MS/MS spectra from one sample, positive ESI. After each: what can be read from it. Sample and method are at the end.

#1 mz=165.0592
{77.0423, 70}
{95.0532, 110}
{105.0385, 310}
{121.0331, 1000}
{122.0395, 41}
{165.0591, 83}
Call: Formula candidates: C6H13O3S+ 0.31. Neutral losses: C2H4O2 to 105.0385. tR 307 s.

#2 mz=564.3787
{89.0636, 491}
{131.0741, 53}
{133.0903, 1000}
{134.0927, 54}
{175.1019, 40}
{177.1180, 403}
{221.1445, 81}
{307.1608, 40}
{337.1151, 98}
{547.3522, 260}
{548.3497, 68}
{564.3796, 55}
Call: Tentative composition C28H54NO10+. The call may need more than this one scan. Estimated probability 0.59. tR 199 s.
Fragment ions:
- 564.3796 C28H54NO10+ (precursor)
- 548.3497 C27H50NO10+ loss of CH4
- 547.3522 C28H51O10+ loss of NH3
- 337.1151 C13H21O10+

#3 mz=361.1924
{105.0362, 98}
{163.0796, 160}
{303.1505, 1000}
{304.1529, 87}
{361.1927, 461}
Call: Tentative composition C19H26N3O4+. The selected precursor is its M+1 isotope peak. Estimated probability 0.53. tR 165 s.

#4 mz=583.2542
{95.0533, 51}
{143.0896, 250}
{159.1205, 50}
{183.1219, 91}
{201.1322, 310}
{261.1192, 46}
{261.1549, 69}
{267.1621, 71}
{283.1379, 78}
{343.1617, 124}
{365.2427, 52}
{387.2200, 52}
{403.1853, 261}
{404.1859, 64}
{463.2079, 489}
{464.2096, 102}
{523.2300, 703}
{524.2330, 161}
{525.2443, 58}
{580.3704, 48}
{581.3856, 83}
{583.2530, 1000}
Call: Tentative composition C33H35N4O6+. This scan alone may not settle the call. Estimated probability 0.78. tR 303 s.
Fragment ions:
- 583.2530 C33H35N4O6+ (precursor)
- 523.2300 C31H31N4O4+ loss of C2H4O2
- 343.1617 C14H23N4O6+
- 283.1379 C12H19N4O4+
- 261.1549 C10H21N4O4+
- 261.1192 C9H17N4O5+
Possible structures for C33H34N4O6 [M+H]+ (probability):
- C=CC1=C(C)C(=O)NC1=Cc1[nH]c(Cc2[nH]c3c(c2CCC(=O)O)C(C)C2=C(C=C)C(=O)NC2=C3)c(CCC(=O)O)c1C, p=5%
- C=Cc1c(C=C2NC(=O)C(CCC(=O)O)=C2C)[nH]c(C=c2[nH]c(=CC3=NC(=O)C(CCC(=O)O)=C3C)c(C)c2C=C)c1C, p=5%
- C=CC1=C(C)C(=Cc2[nH]c(C=C3NC(=O)C(CCC(=O)O)=C3C)c(C)c2C=C)N=C1C=C1NC(=O)C(CCC(=O)O)=C1C, p=3%
- not listed, p=87%

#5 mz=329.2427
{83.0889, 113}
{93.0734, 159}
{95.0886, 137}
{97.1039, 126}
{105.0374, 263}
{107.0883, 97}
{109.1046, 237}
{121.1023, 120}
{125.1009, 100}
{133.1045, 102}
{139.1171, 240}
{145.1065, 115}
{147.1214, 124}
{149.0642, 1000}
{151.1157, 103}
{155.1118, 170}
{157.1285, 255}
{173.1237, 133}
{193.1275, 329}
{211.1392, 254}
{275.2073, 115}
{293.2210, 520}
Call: Neutral losses: 2 H2O to 293.2210. Low-mass fragments fit 121.1023 C9H13+. tR 298 s.

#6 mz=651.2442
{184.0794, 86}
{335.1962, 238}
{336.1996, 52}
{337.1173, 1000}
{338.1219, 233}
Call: Tentative composition C34H36N4NaO8+. Estimated probability 0.64. tR 260 s.

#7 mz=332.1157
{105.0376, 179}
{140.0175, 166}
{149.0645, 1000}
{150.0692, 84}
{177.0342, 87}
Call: Formula candidates: C14H22NO6S+ 0.21. tR 302 s.

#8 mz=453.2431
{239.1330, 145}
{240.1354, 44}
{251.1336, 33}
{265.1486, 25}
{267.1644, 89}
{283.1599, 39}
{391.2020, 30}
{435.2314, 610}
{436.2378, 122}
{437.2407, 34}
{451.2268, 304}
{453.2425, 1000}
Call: Tentative composition C19H37N2O10+. This ion alone may not settle the call. Estimated probability 0.51. tR 175 s.
Fragment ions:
- 453.2425 C19H37N2O10+ (precursor)
- 435.2314 C19H35N2O9+ loss of H2O

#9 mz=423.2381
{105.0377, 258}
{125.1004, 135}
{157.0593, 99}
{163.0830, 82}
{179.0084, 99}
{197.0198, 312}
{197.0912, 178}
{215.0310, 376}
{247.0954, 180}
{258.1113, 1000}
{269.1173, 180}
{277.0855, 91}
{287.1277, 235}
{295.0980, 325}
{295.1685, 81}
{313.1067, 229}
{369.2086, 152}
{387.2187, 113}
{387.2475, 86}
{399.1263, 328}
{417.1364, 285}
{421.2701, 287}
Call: Neutral losses: 2 H2O to 387.2187, 3 H2O to 369.2086. tR 281 s.

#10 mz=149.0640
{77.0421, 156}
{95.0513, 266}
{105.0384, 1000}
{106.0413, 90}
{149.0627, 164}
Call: Formula candidates: C6H13O2S+ 0.11. tR 304 s.

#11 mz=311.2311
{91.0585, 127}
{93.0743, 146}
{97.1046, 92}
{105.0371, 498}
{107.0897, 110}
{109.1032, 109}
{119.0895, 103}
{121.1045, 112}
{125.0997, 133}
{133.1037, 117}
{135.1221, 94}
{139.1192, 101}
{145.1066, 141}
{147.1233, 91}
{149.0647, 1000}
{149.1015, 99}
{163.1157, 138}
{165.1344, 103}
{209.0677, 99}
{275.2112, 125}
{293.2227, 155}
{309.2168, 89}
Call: Neutral losses: H2O to 293.2227, 2 H2O to 275.2112. Low-mass fragments fit 109.1032 C8H13+. tR 295 s.

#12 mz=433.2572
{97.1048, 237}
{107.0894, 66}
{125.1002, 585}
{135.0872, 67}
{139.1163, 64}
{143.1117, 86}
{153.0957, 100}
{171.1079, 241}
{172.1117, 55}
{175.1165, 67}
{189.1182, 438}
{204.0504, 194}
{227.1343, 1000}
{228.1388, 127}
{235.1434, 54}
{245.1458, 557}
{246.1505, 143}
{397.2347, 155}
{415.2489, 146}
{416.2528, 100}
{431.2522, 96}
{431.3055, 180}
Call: Neutral losses: H2O to 415.2489, 2 H2O to 397.2347. tR 294 s.

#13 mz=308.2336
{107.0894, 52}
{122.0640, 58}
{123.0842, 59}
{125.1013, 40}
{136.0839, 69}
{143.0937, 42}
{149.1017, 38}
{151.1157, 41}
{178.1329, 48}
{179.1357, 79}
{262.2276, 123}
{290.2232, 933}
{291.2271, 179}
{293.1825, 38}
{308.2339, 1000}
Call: Formula candidates: C17H30N3O2+ 0.42. Neutral losses: H2O to 290.2232, CH2O2 to 262.2276. tR 257 s.

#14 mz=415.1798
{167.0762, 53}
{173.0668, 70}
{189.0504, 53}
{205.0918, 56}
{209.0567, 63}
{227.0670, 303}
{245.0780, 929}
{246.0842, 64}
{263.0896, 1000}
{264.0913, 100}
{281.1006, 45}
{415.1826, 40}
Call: Formula candidates: C21H27N4O3S+ 0.09. tR 215 s.

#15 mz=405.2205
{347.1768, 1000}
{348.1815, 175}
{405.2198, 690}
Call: Tentative composition C18H33N2O8+. This scan alone may not settle the call. Much of the strong signal is not assigned to this ion. tR 176 s.

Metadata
Acquired on: maXis
Study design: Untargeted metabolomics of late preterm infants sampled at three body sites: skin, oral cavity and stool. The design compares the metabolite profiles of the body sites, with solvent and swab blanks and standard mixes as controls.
Method: C18 RP-UPLC maXis Impact positive mode
Run type: blank
Repository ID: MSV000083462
